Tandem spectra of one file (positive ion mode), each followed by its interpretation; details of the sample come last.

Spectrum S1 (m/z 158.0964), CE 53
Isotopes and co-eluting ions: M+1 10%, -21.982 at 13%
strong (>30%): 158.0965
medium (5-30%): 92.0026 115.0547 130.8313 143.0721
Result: Ion formula probably C11H12N+. RT 1594 s.

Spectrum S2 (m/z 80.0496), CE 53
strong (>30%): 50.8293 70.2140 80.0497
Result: Composition C5H6N+; not identified further. Possibly formed in the source. Some main peaks are unassigned, so the spectrum may be mixed. The spectrum may be mixed. RT 1636 s.

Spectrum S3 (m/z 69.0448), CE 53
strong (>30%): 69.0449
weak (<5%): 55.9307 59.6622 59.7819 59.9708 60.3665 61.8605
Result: Composition C3H5N2+; not identified further. Possibly formed in the source. RT 1649 s.

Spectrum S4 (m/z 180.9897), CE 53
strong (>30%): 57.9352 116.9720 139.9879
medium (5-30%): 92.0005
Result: Likely inorganic or metal-containing ion. RT 1613 s.

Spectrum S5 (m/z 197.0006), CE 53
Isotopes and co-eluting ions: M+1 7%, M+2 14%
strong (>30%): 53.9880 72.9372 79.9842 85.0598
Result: Likely inorganic or metal-containing ion. RT 1638 s.

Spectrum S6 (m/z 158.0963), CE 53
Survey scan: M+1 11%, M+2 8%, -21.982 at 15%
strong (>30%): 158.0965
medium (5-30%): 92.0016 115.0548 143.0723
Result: Composition C11H12N+; not identified further. This scan alone may not settle the call. RT 1639 s.
Structure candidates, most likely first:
- 0.12 2,6-Dimethylquinoline, Cc1ccc2nc(C)ccc2c1 as [M+H]+
- 0.04 Cc1ccc2ccccc2[n+]1C as [M]+
- 0.84 not listed

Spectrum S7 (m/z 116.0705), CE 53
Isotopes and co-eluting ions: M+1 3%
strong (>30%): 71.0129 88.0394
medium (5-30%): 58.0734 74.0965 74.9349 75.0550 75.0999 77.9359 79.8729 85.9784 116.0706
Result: Neutral losses: C2H4 to 88.0394, C2H7N to 71.0129. [M+H]+ of C5H9NO2, probably Proline, O=C(O)C1CCCN1. This scan alone may not settle the call. RT 1587 s.
Structure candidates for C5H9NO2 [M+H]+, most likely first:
- 0.76 Proline, O=C(O)C1CCCN1
- 0.24 not listed

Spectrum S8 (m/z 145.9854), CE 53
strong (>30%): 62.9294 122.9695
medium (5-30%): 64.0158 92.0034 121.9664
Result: Likely inorganic or metal-containing ion. RT 1635 s.

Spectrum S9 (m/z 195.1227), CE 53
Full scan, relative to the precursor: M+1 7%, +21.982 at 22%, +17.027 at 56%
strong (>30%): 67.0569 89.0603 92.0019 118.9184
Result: Ion formula probably C8H19O5+. Some main peaks are unassigned, so the spectrum may be mixed. RT 1603 s.

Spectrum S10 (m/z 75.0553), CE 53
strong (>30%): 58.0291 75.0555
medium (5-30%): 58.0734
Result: Neutral losses: NH3 to 58.0291. C2H7N2O+; most likely C2H6N2O as [M+H]+. No structure assigned. The spectrum may be mixed. RT 1645 s.
Structure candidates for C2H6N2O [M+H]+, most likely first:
- 0.14 Glycinamide, NCC(N)=O
- 0.14 Methylurea, CNC(N)=O
- 0.12 Acethydrazide, CC(=O)NN
- 0.60 not listed

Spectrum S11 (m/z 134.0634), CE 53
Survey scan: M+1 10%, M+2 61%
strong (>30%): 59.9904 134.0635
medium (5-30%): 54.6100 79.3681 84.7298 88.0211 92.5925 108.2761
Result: Neutral losses: C2H6O to 88.0211. C5H12NOS+; most likely C5H11NOS as [M+H]+. No structure assigned. RT 1642 s.

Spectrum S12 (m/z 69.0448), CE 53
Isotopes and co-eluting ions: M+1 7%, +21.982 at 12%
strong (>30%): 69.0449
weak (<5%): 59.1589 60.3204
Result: Composition C3H5N2+; not identified further. Possibly formed in the source. RT 1587 s.

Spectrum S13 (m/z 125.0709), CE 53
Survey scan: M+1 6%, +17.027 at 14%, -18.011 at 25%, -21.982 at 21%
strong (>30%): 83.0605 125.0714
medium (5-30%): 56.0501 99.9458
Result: Neutral losses: C2H2O to 83.0605. C6H9N2O+; most likely C6H8N2O as [M+H]+. No structure assigned. RT 1574 s.

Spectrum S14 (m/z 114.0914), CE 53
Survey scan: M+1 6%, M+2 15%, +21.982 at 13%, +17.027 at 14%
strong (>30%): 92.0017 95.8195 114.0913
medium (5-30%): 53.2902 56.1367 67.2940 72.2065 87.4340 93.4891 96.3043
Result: Ion formula probably C6H12NO+. This ion alone may not settle the call. Some main peaks are unassigned, so the spectrum may be mixed. RT 1642 s.

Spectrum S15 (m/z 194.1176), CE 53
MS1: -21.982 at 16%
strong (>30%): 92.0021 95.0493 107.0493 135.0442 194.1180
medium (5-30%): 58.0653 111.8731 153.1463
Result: Neutral losses: C3H9N to 135.0442. No confident formula. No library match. RT 1639 s.

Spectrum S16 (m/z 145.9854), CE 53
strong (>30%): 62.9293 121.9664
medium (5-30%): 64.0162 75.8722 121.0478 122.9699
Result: Likely inorganic or metal-containing ion. RT 1590 s.

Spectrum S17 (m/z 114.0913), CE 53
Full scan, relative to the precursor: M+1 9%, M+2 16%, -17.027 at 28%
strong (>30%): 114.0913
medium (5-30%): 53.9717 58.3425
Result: Composition C6H12NO+; not identified further. This ion alone may not settle the call. RT 1578 s.

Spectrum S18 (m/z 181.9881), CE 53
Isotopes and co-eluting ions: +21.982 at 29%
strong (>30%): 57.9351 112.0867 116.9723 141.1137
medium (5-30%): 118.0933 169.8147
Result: No confident formula. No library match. RT 1596 s.

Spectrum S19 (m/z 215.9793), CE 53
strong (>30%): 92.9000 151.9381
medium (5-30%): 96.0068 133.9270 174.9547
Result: Likely inorganic or metal-containing ion. RT 1639 s.

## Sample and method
Acquired on: Thermo Q Exactive Orbitrap
Study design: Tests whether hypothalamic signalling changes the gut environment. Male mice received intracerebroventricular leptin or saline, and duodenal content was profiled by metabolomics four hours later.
This injection: run type: blank
Study: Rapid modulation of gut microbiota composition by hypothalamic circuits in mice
